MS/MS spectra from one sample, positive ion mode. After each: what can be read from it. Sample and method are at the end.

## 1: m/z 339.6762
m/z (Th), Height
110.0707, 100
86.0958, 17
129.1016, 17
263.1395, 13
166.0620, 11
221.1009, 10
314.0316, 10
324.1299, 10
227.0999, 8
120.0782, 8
Fragments with one fitting formula: 86.0958 C5H12N+. Commonly read as 86.0958 (leucine or isoleucine immonium), though other structures fit. Eluted at 2.3 min.

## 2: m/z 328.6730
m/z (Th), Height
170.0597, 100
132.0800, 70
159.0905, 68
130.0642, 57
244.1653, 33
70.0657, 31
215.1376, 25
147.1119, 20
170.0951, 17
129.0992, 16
Fragments with one fitting formula: 70.0657 C4H8N+. Commonly read as 70.0657 (proline immonium), though other structures fit. Eluted at 2.5 min.

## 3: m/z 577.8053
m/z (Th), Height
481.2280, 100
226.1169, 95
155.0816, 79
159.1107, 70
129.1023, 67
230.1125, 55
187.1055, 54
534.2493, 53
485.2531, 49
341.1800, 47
Fragments with one fitting formula: 129.1023 C6H13N2O+. Eluted at 2.7 min.

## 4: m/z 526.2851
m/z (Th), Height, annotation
314.1699, 100, C14H24N3O5+
217.1177, 82, C9H17N2O4+
294.1093, 28, C15H18O6+•
315.1735, 23, 
70.0639, 22, C4H8N+
266.1146, 18, 
173.0902, 18, 
218.1219, 17, 
86.0963, 16, C5H12N+
116.0694, 15, C5H10NO2+
Ion formula probably C24H40N5O8+. This ion alone may not settle the call. Eluted at 2.8 min.

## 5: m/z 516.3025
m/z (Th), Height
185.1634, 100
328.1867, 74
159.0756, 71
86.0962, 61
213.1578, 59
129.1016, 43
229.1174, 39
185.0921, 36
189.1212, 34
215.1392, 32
Fragments with one fitting formula: 86.0962 C5H12N+. Commonly read as 86.0962 (leucine or isoleucine immonium), though other structures fit. Eluted at 2.9 min.

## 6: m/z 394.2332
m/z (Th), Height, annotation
136.0750, 100, C8H10NO+
86.0957, 21, C5H12N+
249.1585, 11, C14H21N2O2+
137.0780, 10, 
281.1472, 8, C14H21N2O4+
188.0732, 4, 
120.0778, 3, 
104.0530, 3, 
119.0485, 3, 
233.0957, 3, 
[M+H]+ of C20H31N3O5; a weak lead is Ile-Tyr-Val, CCC(C)C(N)C(=O)NC(Cc1ccc(O)cc1)C(=O)NC(C(=O)O)C(C)C or something close to it. Eluted at 2.9 min.
Structure candidates for C20H31N3O5 [M+H]+, most likely first: Ile-Tyr-Val, CCC(C)C(N)C(=O)NC(Cc1ccc(O)cc1)C(=O)NC(C(=O)O)C(C)C, p=0.28; Tyr-Ile-Val, CCC(C)C(NC(=O)C(N)Cc1ccc(O)cc1)C(=O)NC(C(=O)O)C(C)C, p=0.05; Leu-Tyr-Val, CC(C)CC(N)C(=O)NC(Cc1ccc(O)cc1)C(=O)NC(C(=O)O)C(C)C, p=0.05; Tyr-Leu-Val, CC(C)CC(NC(=O)C(N)Cc1ccc(O)cc1)C(=O)NC(C(=O)O)C(C)C, p=0.04; not listed, p=0.58

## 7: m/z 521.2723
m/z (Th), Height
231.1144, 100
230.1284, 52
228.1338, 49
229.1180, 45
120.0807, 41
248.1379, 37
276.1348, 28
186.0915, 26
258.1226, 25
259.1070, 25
Fragments with one fitting formula: 120.0807 C8H10N+. Commonly read as 120.0807 (phenylalanine immonium), though other structures fit. Eluted at 3.0 min.

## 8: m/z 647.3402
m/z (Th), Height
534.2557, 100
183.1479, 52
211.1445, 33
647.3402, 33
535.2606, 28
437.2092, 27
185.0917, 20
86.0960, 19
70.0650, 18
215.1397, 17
Fragments with one fitting formula: 86.0960 C5H12N+, 70.0650 C4H8N+. Commonly read as 86.0960 (leucine or isoleucine immonium), 70.0650 (proline immonium), though other structures fit. Eluted at 3.1 min.

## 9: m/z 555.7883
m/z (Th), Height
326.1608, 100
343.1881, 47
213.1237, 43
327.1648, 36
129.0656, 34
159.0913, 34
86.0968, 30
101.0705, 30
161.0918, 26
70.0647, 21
Fragments with one fitting formula: 101.0705 C4H9N2O+, 86.0968 C5H12N+, 70.0647 C4H8N+. Commonly read as 86.0968 (leucine or isoleucine immonium), 70.0647 (proline immonium), though other structures fit. Eluted at 3.1 min.

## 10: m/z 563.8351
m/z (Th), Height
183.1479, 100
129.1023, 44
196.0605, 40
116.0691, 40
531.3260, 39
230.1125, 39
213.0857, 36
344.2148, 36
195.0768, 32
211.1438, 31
Fragments with one fitting formula: 129.1023 C6H13N2O+, 116.0691 C5H10NO2+. Eluted at 3.2 min.

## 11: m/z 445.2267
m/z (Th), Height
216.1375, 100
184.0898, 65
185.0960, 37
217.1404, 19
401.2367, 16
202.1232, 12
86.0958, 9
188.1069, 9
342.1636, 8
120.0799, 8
Mass differences fit CO2 to 401.2367. Fragments with one fitting formula: 120.0799 C8H10N+, 86.0958 C5H12N+. Ranked ion formulas (unconfirmed): C23H33N4O3S+ 0.35. Eluted at 3.2 min.

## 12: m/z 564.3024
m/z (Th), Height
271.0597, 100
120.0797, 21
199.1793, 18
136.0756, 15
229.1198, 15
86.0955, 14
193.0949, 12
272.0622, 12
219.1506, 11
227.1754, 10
Fragments with one fitting formula: 136.0756 C8H10NO+, 120.0797 C8H10N+, 86.0955 C5H12N+. Commonly read as 120.0797 (phenylalanine immonium), though other structures fit. Eluted at 3.3 min.

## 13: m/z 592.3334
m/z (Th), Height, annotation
215.1389, 100, C10H19N2O3+
237.1241, 42, C15H15N3+•
187.1439, 28, C9H19N2O2+
136.0737, 22, C6H8N4+•
286.1219, 16, 
265.1168, 15, C13H17N2O4+
120.0795, 14, C8H10N+
304.1329, 14, C20H18NO2+
203.0838, 13, C16H11+
173.0888, 12, 
C29H46N5O8+; most likely C29H45N5O8 as [M+H]+. No structure assigned. Likely class: Polypeptides. A better scan would help confirm this. Eluted at 3.3 min.

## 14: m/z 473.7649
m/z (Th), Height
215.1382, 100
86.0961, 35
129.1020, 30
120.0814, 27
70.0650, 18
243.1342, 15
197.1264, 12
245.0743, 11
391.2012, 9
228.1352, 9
Fragments with one fitting formula: 129.1020 C6H13N2O+, 86.0961 C5H12N+, 70.0650 C4H8N+. Commonly read as 86.0961 (leucine or isoleucine immonium), 70.0650 (proline immonium), though other structures fit. Eluted at 3.4 min.

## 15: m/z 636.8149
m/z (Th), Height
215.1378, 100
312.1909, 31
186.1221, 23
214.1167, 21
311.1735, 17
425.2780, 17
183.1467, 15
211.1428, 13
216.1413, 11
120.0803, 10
Fragments with one fitting formula: 120.0803 C8H10N+. Eluted at 3.5 min.

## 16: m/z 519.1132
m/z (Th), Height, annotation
271.0596, 100, C15H11O5+
277.1161, 19, 
249.1230, 18, 
272.0627, 16, 
245.1851, 10, 
120.0801, 9, 
215.1379, 7, 
86.0955, 7, 
180.1015, 4, 
278.1214, 3, 
[M+H]+ of C24H22O13; a weak lead is O=C(O)CC(=O)OCC1OC(Oc2cc(O)c3c(=O)cc(-c4ccc(O)cc4)oc3c2)C(O)C(O)C1O or something close to it. A better scan would help confirm this. Eluted at 3.7 min.
Structure candidates, most likely first: Pelargonidin 3-O-(6-O-malonyl-glucoside), O=C(O)CC(=O)OCC1OC(Oc2cc3c(O)cc(O)cc3[o+]c2-c2ccc(O)cc2)C(O)C(O)C1O as [M]+, p=0.08; O=C(O)CC(=O)OCC1OC(Oc2cc(O)c3c(=O)cc(-c4ccc(O)cc4)oc3c2)C(O)C(O)C1O as [M+H]+, p=0.03; not listed, p=0.89

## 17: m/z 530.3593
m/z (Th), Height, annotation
156.0762, 100, C6H10N3O2+
512.3489, 94, C30H46N3O4+ loss of H2O
530.3570, 81, C30H48N3O5+ precursor
494.3423, 49, 
110.0713, 32, C5H8N3+
513.3499, 23, 
142.9379, 15, 
495.3404, 14, C30H45N3O3+•
483.2600, 10, 
211.1475, 10, C16H19+
Likely His-DCA, CC(CCC(=O)NC(Cc1cnc[nH]1)C(=O)O)C1CCC2C3CCC4CC(O)CCC4(C)C3CC(O)C12C or a close isomer (C30H47N3O5, [M+H]+). Likely class: Steroids and steroid derivatives. Eluted at 4.7 min.

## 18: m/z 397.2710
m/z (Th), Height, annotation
397.2706, 100, C24H38NaO3+ precursor
357.2795, 10, 
149.1323, 3, C11H17+
243.2079, 3, 
121.1004, 3, C9H13+
159.1164, 3, C12H15+
133.1005, 3, C10H13+
358.2824, 2, 
135.1179, 2, 
339.2670, 2, C24H35O+ loss of H3NaO2
The ion is C24H38NaO3+. A better scan would help confirm this. Eluted at 5.2 min.

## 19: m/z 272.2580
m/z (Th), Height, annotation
272.2566, 100, C16H34NO2+ precursor
104.0699, 28, C4H10NO2+
256.2503, 6, 
199.9086, 6, 
207.0293, 5, 
109.0996, 5, C8H13+
C16H34NO2+; most likely C16H33NO2 as [M+H]+. No structure assigned. Eluted at 5.4 min.
Structure candidates, most likely first: 2-(Dodecyldimethylammonio)acetate, CCCCCCCCCCCC[N+](C)(C)CC(=O)[O-] as [M+H]+, p=0.35; Dodecyl methacrylate, C=C(C)C(=O)OCCCCCCCCCCCC as [M+NH4]+, p=0.04; not listed, p=0.61

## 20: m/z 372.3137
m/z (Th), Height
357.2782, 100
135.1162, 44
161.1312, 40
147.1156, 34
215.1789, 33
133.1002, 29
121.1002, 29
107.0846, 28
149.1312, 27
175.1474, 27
Fragments with one fitting formula: 161.1312 C12H17+, 149.1312 C11H17+, 147.1156 C11H15+, 135.1162 C10H15+, 133.1002 C10H13+, 121.1002 C9H13+, 107.0846 C8H11+. Eluted at 5.9 min.

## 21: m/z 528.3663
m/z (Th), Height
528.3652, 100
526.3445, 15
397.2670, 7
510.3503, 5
The ion is C30H51NNaO5+. A better scan would help confirm this. Eluted at 6.2 min.

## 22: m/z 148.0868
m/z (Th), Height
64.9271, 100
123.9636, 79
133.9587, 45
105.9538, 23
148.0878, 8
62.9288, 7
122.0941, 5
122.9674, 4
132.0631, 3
The ion is C8H10N3+. This ion alone may not settle the call. Much of the strong signal is not assigned to this ion. Eluted at 12.1 min.

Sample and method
Organism: Acinonyx jubatus
MS platform: maXis
Study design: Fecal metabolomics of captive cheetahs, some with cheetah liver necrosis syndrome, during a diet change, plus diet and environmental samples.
Treatment: Special Beef diet
Material: feces
Health: healthy
Title: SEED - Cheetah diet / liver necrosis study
